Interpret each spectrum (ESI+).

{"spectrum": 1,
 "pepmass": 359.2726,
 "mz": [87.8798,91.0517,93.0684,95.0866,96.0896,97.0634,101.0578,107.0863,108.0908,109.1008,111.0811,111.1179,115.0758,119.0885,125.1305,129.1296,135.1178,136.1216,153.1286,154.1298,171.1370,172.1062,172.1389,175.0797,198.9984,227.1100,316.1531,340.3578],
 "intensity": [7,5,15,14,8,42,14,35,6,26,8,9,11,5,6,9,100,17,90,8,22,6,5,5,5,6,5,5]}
Fragments with one fitting formula: 153.1286 C10H17O+, 135.1178 C10H15+, 111.1179 C8H15+, 107.0863 C8H11+, 95.0866 C7H11+. Candidate ion formulas, none certain: C22H35N2O2+ 0.24; C20H40O3P+ 0.16. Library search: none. Elutes at 2046 s.

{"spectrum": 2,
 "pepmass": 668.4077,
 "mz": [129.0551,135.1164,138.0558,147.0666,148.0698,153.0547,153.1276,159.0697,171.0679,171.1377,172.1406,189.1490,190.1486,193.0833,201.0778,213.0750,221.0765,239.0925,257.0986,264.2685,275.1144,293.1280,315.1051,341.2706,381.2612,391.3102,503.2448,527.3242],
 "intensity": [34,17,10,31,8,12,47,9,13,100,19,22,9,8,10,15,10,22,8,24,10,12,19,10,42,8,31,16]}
Candidate ion formulas, none certain: C35H58NO11+ 0.10. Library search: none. Elutes at 2046 s.

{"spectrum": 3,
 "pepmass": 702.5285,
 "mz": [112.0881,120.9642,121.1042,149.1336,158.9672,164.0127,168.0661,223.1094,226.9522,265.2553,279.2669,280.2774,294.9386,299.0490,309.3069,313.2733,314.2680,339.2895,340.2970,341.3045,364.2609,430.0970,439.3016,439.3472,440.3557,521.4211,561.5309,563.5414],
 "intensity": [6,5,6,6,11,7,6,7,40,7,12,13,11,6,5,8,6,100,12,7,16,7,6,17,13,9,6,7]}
Fragments with one fitting formula: 149.1336 C11H17+. Formula: undetermined. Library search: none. Elutes at 2055 s.

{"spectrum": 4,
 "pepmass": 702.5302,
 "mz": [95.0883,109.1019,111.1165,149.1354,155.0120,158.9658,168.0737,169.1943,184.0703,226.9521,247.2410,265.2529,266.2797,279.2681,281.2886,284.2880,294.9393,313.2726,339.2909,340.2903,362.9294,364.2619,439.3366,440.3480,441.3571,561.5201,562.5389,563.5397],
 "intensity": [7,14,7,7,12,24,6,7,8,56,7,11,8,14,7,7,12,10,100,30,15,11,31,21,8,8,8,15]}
Fragments with one fitting formula: 169.1943 C12H25+, 111.1165 C8H15+, 109.1019 C8H13+. Formula: undetermined. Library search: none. Elutes at 2065 s.

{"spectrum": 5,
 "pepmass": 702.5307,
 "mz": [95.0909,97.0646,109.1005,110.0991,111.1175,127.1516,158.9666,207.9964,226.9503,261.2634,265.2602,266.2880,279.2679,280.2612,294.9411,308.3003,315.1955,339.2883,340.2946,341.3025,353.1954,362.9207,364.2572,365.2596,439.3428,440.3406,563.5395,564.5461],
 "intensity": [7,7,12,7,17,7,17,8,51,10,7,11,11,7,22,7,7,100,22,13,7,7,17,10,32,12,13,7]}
Fragments with one fitting formula: 111.1175 C8H15+. Formula: undetermined. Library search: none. Elutes at 2066 s.

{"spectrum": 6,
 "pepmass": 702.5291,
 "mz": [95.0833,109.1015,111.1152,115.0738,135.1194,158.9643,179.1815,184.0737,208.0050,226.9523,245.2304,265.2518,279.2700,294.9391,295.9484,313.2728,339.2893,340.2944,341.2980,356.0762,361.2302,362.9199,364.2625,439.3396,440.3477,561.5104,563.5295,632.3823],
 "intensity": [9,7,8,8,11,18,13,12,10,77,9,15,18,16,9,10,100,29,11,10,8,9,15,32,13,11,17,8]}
Mass differences fit C2H8NO4P to 561.5104. Fragments with one fitting formula: 109.1015 C8H13+. Formula: undetermined. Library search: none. Elutes at 2068 s.

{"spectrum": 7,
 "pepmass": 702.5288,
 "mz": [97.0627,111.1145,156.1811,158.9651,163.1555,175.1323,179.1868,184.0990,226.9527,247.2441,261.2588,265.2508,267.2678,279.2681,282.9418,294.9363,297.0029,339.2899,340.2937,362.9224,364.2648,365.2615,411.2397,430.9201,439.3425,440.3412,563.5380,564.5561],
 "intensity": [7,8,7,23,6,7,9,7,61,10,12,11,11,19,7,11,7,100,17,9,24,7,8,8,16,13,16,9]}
Fragments with one fitting formula: 163.1555 C6H19N4O+. Formula: undetermined. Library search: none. Elutes at 2075 s.

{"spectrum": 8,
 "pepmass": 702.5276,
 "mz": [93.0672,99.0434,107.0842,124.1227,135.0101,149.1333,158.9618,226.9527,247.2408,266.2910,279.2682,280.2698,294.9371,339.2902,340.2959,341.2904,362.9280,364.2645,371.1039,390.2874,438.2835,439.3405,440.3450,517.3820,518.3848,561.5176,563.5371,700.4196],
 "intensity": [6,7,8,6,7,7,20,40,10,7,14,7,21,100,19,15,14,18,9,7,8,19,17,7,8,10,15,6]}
Fragments with one fitting formula: 149.1333 C11H17+. Formula: undetermined. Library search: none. Elutes at 2076 s.

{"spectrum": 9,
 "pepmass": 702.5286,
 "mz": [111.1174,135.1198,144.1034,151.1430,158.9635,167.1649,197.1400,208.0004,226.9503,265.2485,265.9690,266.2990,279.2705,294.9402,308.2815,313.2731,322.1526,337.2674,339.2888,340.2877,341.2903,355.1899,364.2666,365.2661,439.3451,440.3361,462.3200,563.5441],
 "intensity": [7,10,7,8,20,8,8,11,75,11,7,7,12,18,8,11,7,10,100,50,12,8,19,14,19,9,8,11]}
Fragments with one fitting formula: 144.1034 C7H14NO2+, 111.1174 C8H15+. Formula: undetermined. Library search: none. Elutes at 2081 s.

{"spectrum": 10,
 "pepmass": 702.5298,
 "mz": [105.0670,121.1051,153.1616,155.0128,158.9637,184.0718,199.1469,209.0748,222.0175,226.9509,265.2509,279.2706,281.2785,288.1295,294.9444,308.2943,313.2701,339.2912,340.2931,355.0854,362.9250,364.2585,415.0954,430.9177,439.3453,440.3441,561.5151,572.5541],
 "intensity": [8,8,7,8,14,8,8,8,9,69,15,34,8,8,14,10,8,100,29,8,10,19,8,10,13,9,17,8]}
Formula: undetermined. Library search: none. Elutes at 2082 s.

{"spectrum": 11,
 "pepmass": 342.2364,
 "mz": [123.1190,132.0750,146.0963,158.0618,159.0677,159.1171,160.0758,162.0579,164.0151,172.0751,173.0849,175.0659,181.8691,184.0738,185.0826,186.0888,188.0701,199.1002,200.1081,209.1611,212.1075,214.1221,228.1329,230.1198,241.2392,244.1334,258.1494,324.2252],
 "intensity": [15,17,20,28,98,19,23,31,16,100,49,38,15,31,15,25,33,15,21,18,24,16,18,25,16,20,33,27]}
Mass differences fit H2O to 324.2252. Formula: undetermined. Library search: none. Elutes at 2084 s.

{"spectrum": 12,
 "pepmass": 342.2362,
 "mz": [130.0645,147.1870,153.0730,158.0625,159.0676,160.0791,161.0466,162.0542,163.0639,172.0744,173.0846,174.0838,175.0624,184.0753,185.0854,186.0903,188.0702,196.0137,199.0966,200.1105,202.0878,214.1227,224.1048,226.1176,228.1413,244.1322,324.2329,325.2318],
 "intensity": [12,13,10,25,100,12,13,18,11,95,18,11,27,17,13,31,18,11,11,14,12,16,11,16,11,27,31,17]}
Probably not a sample metabolite as such: calcium adduct ion, CaC17H36NO3+. (p = 0.54). Elutes at 2085 s.

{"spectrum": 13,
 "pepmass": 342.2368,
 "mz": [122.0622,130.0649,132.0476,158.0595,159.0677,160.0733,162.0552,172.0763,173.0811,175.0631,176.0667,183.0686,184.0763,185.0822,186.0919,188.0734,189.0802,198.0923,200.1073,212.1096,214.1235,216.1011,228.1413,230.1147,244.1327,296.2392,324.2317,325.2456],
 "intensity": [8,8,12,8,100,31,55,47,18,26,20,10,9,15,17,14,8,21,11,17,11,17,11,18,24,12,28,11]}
Probably not a sample metabolite as such: calcium adduct ion, CaC17H36NO3+. (p = 0.54). Elutes at 2086 s.

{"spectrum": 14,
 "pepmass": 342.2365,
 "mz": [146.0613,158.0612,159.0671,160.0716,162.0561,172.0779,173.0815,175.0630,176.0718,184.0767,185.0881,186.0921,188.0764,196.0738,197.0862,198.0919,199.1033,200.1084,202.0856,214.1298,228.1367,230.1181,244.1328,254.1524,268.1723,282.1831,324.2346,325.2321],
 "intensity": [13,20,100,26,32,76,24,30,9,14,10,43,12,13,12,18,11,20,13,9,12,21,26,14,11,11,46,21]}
Probably not a sample metabolite as such: calcium adduct ion, CaC17H36NO3+. (p = 0.54). Elutes at 2088 s.

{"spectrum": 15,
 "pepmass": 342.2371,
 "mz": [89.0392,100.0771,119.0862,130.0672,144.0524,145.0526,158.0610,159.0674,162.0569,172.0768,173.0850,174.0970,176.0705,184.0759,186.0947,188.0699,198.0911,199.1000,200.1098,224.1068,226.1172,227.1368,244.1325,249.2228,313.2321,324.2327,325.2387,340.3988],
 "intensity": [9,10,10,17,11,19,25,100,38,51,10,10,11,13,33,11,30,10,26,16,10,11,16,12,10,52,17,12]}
Fragments with one fitting formula: 119.0862 C9H11+, 100.0771 C5H10NO+, 89.0392 C7H5+. Formula: undetermined. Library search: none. Elutes at 2091 s.

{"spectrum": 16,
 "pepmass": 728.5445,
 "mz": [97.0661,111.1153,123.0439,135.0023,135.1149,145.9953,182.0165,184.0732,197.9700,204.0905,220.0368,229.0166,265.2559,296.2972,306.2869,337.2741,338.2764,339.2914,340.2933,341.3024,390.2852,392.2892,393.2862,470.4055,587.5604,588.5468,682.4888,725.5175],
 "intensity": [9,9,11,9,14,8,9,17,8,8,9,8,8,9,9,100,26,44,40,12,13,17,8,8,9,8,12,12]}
Fragments with one fitting formula: 111.1153 C8H15+, 97.0661 C6H9O+. Formula: undetermined. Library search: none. Elutes at 2101 s.

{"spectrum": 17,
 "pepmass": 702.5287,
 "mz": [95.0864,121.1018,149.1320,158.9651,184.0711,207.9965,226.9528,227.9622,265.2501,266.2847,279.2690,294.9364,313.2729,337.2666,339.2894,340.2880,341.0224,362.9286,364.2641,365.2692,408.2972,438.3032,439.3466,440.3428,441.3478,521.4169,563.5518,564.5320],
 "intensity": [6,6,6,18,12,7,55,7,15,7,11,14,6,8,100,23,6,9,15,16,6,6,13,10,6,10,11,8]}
Fragments with one fitting formula: 121.1018 C9H13+, 95.0864 C7H11+. Formula: undetermined. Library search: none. Elutes at 2102 s.

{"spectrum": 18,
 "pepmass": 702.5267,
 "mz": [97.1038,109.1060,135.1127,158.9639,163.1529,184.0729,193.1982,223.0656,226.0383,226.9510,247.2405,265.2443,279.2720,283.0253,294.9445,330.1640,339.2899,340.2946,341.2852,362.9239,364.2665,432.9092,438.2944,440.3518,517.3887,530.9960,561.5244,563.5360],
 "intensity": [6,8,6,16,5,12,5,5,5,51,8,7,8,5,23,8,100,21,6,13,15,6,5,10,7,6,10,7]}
Formula: undetermined. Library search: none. Elutes at 2107 s.

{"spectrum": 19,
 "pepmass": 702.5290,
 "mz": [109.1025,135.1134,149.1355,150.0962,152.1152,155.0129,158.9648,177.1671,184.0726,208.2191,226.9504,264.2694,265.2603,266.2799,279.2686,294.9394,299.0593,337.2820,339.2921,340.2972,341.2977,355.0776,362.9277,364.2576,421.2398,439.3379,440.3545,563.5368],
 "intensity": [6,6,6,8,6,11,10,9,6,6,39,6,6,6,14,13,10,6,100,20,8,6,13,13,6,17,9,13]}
Fragments with one fitting formula: 109.1025 C8H13+. Formula: undetermined. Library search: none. Elutes at 2111 s.

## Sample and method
Organism or sample type: Pseudomonas aeruginosa
Instrument: maXis
Preparation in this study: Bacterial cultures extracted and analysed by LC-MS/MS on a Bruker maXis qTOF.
Run details: genotype: wild type; strain: PAO1
Study: Paeruginosa PAO1 - PhzF2 metabolomics
MassIVE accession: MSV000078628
